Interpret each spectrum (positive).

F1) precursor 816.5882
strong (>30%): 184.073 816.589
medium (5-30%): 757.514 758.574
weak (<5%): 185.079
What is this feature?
Best ion formula, uncertain: C46H84NNaO7P+. Class: Glycerophospholipids. Another ion of the same compound would help confirm this. Retention 200 s.
Annotated peaks: 816.589 C46H84NNaO7P+ (precursor); 757.514 C43H75NaO7P+ (C3H9N lost)

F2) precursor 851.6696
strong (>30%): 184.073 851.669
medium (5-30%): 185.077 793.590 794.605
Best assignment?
Tentatively the lipid PC O-42:5 (C50H92NO7P, [M+H]+). What was isolated is the M+1 isotope of that ion. Retention 207 s.

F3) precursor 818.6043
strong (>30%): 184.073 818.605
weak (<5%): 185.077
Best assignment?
Likely the lipid PC O-40:7 (C48H84NO7P, [M+H]+). Retention 208 s.
Annotated peaks: 818.605 C48H85NO7P+ (precursor); 184.073 C5H15NO4P+

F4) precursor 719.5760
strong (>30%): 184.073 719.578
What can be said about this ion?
Tentatively the lipid PC O-32:1 (C40H80NO7P, [M+H]+). What was isolated is the M+1 isotope of that ion. Retention 233 s.

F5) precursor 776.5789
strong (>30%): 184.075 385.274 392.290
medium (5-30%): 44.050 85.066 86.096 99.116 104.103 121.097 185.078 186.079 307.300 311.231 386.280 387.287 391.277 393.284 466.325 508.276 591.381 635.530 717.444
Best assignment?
C42H83NO9P+; most likely C42H82NO9P as [M+H]+. No structure assigned. Class: Glycerophospholipids. Retention 234 s.
Annotated peaks: 466.325 C23H49NO6P+; 392.290 C20H43NO4P+; 387.287 C25H39O3+; 307.300 C21H39O+; 184.075 C12H10NO+; 99.116 C7H15+; 86.096 C5H12N+; 85.066 C5H9O+; 44.050 C2H6N+

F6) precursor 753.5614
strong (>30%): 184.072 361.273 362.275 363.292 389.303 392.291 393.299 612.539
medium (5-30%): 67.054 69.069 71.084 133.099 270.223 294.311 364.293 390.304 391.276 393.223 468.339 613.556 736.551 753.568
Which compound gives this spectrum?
Losses from the precursor: C2H8NO4P to 612.539. Fragments with one fitting formula: 69.069 C5H9+, 67.054 C5H7+. Retention 237 s.

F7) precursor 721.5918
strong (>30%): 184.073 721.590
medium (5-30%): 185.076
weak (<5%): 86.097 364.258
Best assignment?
C39H82N2O7P+; most likely C39H81N2O7P as [M+H]+. No structure assigned. Retention 242 s.
Annotated peaks: 721.590 C39H82N2O7P+ (precursor); 184.073 C5H15NO4P+

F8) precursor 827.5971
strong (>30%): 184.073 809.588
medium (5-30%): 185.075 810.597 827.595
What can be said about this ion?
Tentatively the lipid PC 38:4;O (C46H84NO9P, [M+H]+). What was isolated is the M+1 isotope of that ion. Retention 249 s.

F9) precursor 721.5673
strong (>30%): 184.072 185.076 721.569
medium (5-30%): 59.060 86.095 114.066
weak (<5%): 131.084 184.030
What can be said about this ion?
Fragments with one fitting formula: 86.095 C5H12N+, 59.060 C2H7N2+. Retention 250 s.

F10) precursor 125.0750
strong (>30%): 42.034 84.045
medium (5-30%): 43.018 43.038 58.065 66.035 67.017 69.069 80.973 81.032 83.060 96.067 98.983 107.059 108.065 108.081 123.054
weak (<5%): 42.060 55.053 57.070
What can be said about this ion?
Unassigned. Retention 268 s.

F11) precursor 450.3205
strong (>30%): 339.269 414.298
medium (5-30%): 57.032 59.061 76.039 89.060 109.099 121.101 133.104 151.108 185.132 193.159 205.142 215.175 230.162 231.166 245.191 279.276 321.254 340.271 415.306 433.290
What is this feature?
Likely glycodeoxycholic acid, CC(CCC(=O)NCC(=O)O)C1CCC2C3CCC4CC(O)CCC4(C)C3CC(O)C12C or a close isomer (C26H43NO5, [M+H]+). Class: Steroids and steroid derivatives. Retention 270 s.
Annotated peaks: 415.306 C26H41NO3+•; 414.298 C26H40NO3+ (2 H2O lost); 339.269 C24H35O+; 245.191 C17H25O+; 205.142 C10H21O4+; 193.159 C13H21O+; 185.132 C14H17+; 121.101 C9H13+; 76.039 C2H6NO2+
Structure candidates for C26H43NO5 [M+H]+, most likely first: 0.26 glycodeoxycholic acid, CC(CCC(=O)NCC(=O)O)C1CCC2C3CCC4CC(O)CCC4(C)C3CC(O)C12C; 0.74 none of these

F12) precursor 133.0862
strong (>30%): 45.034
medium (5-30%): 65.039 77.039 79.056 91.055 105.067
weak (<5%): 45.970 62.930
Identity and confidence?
C6H13O3+; most likely C6H12O3 as [M+H]+. No structure assigned. Retention 273 s.
Annotated peaks: 65.039 C5H5+ (CH8O3 lost); 45.034 C2H5O+ (C4H8O2 lost)
Structure candidates for C6H12O3 [M+H]+, most likely first: 0.35 Paraldehyde, CC1OC(C)OC(C)O1; 0.65 none of these

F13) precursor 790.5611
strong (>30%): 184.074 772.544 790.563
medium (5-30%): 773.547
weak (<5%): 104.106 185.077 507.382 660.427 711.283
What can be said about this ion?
Likely the lipid PC 34:2;O2 (C42H80NO10P, [M+H]+). Retention 277 s.
Annotated peaks: 790.563 C42H81NO10P+ (precursor); 772.544 C42H79NO9P+ (H2O lost); 184.074 C5H15NO4P+; 104.106 C5H14NO+

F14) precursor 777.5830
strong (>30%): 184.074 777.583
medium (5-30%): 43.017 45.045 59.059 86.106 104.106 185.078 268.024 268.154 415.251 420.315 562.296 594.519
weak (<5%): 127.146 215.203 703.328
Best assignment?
Fragments with one fitting formula: 104.106 C5H14NO+, 59.059 C2H7N2+, 43.017 C2H3O+. Retention 280 s.

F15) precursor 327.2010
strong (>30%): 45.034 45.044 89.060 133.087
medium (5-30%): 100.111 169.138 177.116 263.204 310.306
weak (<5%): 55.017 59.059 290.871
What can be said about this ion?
[M+H]+ of C14H30O8; best candidate, uncertain: heptaethylene glycol, OCCOCCOCCOCCOCCOCCOCCO. Another ion of the same compound would help confirm this. Retention 281 s.
Annotated peaks: 133.087 C6H13O3+; 89.060 C4H9O2+; 45.034 C2H5O+

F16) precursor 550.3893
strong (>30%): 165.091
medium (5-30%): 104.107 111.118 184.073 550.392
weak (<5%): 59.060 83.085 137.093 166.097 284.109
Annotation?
Best ion formula, uncertain: C28H57NO7P+. Class: Glycerophospholipids. Retention 282 s.
Annotated peaks: 550.392 C28H57NO7P+ (precursor); 184.073 C5H15NO4P+; 165.091 C10H13O2+; 104.107 C5H14NO+; 83.085 C6H11+

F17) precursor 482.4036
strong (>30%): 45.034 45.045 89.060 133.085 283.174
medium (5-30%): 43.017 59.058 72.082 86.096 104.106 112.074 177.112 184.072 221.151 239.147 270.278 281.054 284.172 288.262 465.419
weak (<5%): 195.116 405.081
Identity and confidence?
Best ion formula, uncertain: C25H56NO7+. Retention 285 s.
Annotated peaks: 284.172 C11H26NO7+; 283.174 C12H27O7+; 239.147 C10H23O6+; 45.034 C2H5O+; 43.017 C2H3O+

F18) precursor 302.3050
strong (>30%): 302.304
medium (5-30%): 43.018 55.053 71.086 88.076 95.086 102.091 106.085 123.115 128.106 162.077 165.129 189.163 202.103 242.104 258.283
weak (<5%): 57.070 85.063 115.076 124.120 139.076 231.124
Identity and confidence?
Best ion formula, uncertain: C18H40NO2+. Retention 285 s.

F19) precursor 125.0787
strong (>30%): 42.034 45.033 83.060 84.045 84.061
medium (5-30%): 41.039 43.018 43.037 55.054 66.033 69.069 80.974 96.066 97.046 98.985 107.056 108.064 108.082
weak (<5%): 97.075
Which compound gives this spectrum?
Losses from the precursor: C2H4 to 97.046. Fragments with one fitting formula: 42.034 C2H4N+. Retention 290 s.

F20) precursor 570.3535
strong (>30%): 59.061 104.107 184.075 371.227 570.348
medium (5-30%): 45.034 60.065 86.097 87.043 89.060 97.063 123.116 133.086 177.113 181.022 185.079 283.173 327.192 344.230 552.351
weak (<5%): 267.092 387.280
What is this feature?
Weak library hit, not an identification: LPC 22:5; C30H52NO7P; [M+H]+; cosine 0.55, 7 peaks. Fragments with one fitting formula: 104.107 C5H14NO+, 89.060 C4H9O2+, 87.043 C4H7O2+, 86.097 C5H12N+, 59.061 C2H7N2+, 45.034 C2H5O+. Retention 292 s.

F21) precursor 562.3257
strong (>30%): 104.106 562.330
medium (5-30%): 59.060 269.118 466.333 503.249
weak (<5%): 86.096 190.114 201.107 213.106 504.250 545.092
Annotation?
Tentatively the lipid LPC 18:0 (C26H54NO7P, [M+K]+). Another ion of the same compound would help confirm this. Retention 293 s.
Annotated peaks: 562.330 C26H54KNO7P+ (precursor); 104.106 C5H14NO+

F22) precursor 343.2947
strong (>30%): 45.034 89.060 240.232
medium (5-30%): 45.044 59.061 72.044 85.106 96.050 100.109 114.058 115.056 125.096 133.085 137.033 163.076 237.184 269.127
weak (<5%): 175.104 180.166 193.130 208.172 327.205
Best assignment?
Best ion formula, uncertain: C19H39N2O3+. Retention 293 s.
Annotated peaks: 240.232 C15H30NO+; 163.076 C10H11O2+; 125.096 C8H13O+; 72.044 C3H6NO+; 59.061 C2H7N2+; 45.034 C2H5O+

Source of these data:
Sample origin: Homo sapiens
Acquired on: 6545 Q-TOF LC/MS
Study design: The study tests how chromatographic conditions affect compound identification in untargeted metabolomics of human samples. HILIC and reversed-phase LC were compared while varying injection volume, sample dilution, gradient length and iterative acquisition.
This injection: dose: 2 uL injection
Study: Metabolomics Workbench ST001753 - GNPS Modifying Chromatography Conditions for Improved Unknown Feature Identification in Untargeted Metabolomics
Tags: GNPS
